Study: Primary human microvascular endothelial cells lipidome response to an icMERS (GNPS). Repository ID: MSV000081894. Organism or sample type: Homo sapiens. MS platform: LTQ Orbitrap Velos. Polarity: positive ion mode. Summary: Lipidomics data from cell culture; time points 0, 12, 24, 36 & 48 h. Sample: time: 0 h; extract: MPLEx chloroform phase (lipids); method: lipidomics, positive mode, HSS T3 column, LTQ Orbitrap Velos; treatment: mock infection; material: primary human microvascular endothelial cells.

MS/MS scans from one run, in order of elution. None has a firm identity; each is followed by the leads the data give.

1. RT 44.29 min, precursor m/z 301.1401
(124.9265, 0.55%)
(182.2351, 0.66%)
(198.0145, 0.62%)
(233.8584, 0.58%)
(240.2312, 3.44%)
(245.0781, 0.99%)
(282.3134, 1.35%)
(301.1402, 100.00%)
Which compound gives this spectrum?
Ion formula probably C16H22NaO4+. This scan alone may not settle the call.

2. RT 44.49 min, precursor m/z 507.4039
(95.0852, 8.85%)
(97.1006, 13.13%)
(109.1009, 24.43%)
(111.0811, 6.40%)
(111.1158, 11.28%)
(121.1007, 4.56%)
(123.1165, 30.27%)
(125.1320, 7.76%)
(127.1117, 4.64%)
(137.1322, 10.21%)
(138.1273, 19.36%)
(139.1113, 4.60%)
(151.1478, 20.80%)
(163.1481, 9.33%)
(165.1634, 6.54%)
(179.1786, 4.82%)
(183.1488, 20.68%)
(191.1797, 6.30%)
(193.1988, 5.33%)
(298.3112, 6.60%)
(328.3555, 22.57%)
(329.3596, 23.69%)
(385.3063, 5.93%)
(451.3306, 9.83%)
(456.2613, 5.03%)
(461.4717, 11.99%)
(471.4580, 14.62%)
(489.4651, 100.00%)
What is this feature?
Small ions: 165.1634 C12H21+, 163.1481 C12H19+, 151.1478 C11H19+, 138.1273 C9H16N+, 137.1322 C10H17+, 125.1320 C9H17+, 123.1165 C9H15+, 111.1158 C8H15+, 111.0811 C7H11O+, 109.1009 C8H13+, 97.1006 C7H13+, 95.0852 C7H11+. No formula scored well. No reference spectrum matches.

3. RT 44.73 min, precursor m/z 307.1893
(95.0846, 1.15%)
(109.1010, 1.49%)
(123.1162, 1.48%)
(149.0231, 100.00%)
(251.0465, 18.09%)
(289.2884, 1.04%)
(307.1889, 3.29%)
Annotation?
Likely formula C18H26O4 ([M+H]+, ion C18H27O4+). Likely class: Benzene and substituted derivatives. (p = 1.00).
Structure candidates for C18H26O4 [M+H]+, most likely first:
- Dipentyl phthalate, CCCCCOC(=O)c1ccccc1C(=O)OCCCCC: 0.30
- Diisopentyl phthalate, CC(C)CCOC(=O)c1ccccc1C(=O)OCCC(C)C: 0.04
- 1-O-butyl 2-O-hexyl benzene-1,2-dicarboxylate, CCCCCCOC(=O)c1ccccc1C(=O)OCCCC: 0.03
- other: 0.63
Fragment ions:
- 149.0231 C8H5O3+
- 307.1889 C18H27O4+ (precursor)

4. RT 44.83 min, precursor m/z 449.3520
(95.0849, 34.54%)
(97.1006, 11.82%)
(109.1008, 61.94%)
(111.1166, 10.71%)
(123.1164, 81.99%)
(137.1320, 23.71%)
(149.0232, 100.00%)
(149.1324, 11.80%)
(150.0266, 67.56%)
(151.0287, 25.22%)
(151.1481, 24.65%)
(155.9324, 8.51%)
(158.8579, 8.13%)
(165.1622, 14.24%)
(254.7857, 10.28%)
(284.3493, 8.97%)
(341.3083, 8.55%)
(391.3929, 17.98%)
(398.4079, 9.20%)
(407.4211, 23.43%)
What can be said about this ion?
Small ions: 151.1481 C11H19+, 149.1324 C11H17+, 137.1320 C10H17+, 123.1164 C9H15+, 111.1166 C8H15+, 109.1008 C8H13+, 97.1006 C7H13+, 95.0849 C7H11+. No formula scored well. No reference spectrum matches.

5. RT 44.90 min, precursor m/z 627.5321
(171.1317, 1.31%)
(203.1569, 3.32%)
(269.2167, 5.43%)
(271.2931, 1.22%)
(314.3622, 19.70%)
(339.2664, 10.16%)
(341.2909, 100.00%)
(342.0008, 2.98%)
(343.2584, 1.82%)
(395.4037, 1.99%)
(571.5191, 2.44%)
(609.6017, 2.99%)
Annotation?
Ion formula probably C41H71O4+. This scan alone may not settle the call. Much of the strong signal is not assigned to this ion.

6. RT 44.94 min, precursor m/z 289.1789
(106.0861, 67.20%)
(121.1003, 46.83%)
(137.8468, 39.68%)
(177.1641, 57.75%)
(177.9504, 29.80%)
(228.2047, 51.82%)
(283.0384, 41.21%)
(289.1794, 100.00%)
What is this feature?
Ion formula probably C18H25O3+. This scan alone may not settle the call.

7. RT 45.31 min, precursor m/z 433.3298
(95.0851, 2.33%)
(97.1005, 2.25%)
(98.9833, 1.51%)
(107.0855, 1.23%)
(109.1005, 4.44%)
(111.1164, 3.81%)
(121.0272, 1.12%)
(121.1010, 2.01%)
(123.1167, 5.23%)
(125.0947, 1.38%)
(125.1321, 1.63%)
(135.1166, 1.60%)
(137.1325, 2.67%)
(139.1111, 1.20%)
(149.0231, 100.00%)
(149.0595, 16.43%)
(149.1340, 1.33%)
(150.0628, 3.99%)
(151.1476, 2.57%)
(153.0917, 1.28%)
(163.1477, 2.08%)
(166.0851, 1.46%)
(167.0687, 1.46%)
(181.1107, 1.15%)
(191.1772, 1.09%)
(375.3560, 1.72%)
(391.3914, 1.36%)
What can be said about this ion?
Likely formula C27H44O4 ([M+H]+, ion C27H45O4+). (p = 0.86).
Fragment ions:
- 109.1005 C8H13+
- 123.1167 C9H15+
- 149.0231 C8H5O3+
- 149.0595 C9H9O2+

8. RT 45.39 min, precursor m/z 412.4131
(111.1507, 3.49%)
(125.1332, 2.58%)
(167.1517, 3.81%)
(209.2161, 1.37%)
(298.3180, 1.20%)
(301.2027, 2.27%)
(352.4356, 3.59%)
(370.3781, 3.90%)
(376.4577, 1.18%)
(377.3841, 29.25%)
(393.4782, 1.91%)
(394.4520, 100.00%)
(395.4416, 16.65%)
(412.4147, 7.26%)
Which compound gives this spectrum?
Ion formula probably C26H54NO2+. This scan alone may not settle the call. Much of the strong signal is not assigned to this ion.

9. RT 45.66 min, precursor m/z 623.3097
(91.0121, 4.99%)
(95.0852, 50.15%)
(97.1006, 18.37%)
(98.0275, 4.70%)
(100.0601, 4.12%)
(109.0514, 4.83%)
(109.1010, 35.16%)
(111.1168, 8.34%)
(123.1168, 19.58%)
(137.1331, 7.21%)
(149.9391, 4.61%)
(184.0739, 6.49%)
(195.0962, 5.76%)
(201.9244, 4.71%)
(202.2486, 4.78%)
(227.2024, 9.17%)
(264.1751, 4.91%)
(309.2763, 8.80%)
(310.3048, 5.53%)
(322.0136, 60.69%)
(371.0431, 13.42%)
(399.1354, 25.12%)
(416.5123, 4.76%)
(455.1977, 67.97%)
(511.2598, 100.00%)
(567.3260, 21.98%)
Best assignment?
Small ions: 123.1168 C9H15+, 111.1168 C8H15+, 109.1010 C8H13+, 97.1006 C7H13+, 95.0852 C7H11+. No formula scored well. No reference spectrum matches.

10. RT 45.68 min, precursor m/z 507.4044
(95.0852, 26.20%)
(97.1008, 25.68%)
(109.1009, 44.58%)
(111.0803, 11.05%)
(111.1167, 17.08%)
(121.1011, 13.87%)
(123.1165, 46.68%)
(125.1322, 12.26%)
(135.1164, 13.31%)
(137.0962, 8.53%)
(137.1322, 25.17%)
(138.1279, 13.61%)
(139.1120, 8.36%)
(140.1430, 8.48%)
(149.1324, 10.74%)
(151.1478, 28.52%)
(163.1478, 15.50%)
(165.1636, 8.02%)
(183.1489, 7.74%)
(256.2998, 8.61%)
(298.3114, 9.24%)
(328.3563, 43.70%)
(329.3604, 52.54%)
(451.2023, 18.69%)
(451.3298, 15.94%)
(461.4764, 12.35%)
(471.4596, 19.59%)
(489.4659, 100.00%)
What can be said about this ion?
Small ions: 165.1636 C12H21+, 163.1478 C12H19+, 151.1478 C11H19+, 149.1324 C11H17+, 140.1430 C9H18N+, 139.1120 C9H15O+, 138.1279 C9H16N+, 137.1322 C10H17+, 137.0962 C9H13O+, 135.1164 C10H15+, 125.1322 C9H17+, 123.1165 C9H15+, 121.1011 C9H13+, 111.1167 C8H15+, 111.0803 C7H11O+, 109.1009 C8H13+, 97.1008 C7H13+, 95.0852 C7H11+. No formula scored well. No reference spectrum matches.

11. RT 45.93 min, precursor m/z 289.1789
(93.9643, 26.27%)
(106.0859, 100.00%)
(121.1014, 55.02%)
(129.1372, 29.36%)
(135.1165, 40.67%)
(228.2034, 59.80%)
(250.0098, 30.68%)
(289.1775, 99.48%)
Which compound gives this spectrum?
Ion formula probably C18H25O3+. This scan alone may not settle the call.

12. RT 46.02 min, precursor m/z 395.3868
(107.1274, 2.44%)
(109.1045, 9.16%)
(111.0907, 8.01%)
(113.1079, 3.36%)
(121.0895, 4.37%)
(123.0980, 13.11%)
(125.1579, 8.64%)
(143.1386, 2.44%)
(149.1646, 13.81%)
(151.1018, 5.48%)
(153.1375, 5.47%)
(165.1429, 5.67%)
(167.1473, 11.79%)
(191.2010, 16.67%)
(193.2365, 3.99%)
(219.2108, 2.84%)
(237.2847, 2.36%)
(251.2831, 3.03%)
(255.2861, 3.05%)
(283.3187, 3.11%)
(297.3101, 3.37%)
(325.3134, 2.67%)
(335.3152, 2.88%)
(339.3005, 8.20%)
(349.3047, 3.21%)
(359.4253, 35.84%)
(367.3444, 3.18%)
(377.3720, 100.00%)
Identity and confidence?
The ion is C26H51O2+. This scan alone may not settle the call.

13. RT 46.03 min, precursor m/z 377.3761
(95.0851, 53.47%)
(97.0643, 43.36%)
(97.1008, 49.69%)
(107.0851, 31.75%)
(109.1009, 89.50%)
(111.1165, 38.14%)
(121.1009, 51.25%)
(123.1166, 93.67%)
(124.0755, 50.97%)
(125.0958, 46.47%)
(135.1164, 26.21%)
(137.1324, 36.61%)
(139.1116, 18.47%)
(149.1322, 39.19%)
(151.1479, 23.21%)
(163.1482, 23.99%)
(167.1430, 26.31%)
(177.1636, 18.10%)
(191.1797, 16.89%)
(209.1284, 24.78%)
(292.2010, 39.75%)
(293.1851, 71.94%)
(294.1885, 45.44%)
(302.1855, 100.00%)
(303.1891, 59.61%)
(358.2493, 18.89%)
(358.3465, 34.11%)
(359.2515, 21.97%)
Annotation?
Ion formula probably C26H49O+. (p = 0.81).
Fragment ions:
- 95.0851 C7H11+
- 97.0643 C6H9O+
- 97.1008 C7H13+
- 107.0851 C8H11+
- 109.1009 C8H13+
- 111.1165 C8H15+
- 121.1009 C9H13+
- 123.1166 C9H15+
- 125.0958 C8H13O+
- 135.1164 C10H15+
- 137.1324 C10H17+
- 139.1116 C9H15O+
- 149.1322 C11H17+
- 151.1479 C11H19+
- 163.1482 C12H19+
- 167.1430 C11H19O+
- 177.1636 C13H21+
- 191.1797 C14H23+

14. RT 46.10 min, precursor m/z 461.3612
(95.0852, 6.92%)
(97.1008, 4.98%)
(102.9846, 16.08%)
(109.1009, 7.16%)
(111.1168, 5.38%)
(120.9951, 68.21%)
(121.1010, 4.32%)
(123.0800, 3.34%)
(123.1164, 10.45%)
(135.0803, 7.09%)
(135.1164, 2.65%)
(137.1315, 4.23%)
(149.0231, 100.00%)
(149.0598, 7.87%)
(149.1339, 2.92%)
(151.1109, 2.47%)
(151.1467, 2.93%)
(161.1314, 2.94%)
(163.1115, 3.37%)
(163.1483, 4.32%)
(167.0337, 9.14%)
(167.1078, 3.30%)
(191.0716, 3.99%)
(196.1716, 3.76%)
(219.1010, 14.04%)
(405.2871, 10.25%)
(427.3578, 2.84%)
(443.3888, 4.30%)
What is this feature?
Ion formula probably C29H49O4+. The call may need more than this one scan. (p = 0.67).
Structure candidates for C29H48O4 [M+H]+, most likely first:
- 1-O-decyl 2-O-undecyl benzene-1,2-dicarboxylate, CCCCCCCCCCCOC(=O)c1ccccc1C(=O)OCCCCCCCCCC: 0.20
- 2-henicosoxycarbonylbenzoic acid, CCCCCCCCCCCCCCCCCCCCCOC(=O)c1ccccc1C(=O)O: 0.07
- 2-O-heptan-2-yl 1-O-tetradecyl benzene-1,2-dicarboxylate, CCCCCCCCCCCCCCOC(=O)c1ccccc1C(=O)OC(C)CCCCC: 0.03
- other: 0.70
Fragment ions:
- 95.0852 C7H11+
- 97.1008 C7H13+
- 109.1009 C8H13+
- 111.1168 C8H15+
- 121.1010 C9H13+
- 123.1164 C9H15+
- 135.0803 C9H11O+
- 137.1315 C10H17+
- 149.0231 C8H5O3+
- 149.0598 C9H9O2+
- 163.1483 C12H19+
- 167.0337 C8H7O4+
- 219.1010 C13H15O3+

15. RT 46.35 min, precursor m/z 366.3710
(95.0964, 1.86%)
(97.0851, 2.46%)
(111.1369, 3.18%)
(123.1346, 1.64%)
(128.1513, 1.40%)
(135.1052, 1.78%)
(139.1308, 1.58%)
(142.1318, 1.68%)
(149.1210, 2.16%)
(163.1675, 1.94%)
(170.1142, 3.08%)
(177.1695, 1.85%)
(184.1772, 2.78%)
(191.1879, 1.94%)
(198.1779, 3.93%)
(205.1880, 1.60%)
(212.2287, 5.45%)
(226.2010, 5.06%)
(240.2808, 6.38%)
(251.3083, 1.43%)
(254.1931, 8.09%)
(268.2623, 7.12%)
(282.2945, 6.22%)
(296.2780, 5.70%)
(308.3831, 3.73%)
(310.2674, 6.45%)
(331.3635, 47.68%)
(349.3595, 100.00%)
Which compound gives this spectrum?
The ion is C24H48NO+. This scan alone may not settle the call. Much of the strong signal is not assigned to this ion.
